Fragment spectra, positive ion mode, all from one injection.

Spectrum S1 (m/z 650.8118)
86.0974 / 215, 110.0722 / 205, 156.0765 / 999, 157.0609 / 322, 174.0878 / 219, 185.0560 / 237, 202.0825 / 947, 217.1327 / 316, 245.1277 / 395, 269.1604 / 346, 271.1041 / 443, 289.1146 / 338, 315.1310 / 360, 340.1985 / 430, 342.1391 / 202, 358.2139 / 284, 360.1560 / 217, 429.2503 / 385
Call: Low-mass fragments fit 157.0609 C6H9N2O3+, 156.0765 C6H10N3O2+. It comes off at 3.5 min.

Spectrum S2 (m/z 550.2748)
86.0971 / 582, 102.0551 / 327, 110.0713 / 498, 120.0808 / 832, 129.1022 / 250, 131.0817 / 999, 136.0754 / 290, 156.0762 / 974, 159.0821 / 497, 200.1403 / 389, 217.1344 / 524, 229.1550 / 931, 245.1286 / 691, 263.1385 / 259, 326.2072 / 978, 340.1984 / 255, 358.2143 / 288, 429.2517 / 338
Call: Low-mass fragments fit 156.0762 C6H10N3O2+, 136.0754 C8H10NO+, 131.0817 C5H11N2O2+, 110.0713 C5H8N3+, 102.0551 C4H8NO2+. It comes off at 3.6 min.

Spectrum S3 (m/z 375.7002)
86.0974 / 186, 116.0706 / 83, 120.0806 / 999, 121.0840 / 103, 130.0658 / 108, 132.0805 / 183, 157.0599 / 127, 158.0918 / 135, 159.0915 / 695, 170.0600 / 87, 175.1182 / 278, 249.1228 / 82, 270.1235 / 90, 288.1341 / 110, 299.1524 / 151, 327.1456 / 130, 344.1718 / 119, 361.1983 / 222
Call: Low-mass fragments fit 159.0915 C10H11N2+, 158.0918 C6H12N3O2+, 132.0805 C9H10N+, 116.0706 C5H10NO2+. It comes off at 3.6 min.

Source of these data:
Species: Mus musculus
Acquired on: impact
Method: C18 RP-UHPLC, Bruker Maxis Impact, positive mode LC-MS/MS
